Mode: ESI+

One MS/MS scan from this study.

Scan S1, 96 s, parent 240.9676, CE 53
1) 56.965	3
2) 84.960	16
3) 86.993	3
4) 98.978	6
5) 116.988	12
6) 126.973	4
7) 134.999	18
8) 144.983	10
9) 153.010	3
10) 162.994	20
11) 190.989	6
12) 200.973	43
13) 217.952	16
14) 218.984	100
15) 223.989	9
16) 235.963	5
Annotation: Likely inorganic or metal-containing ion.
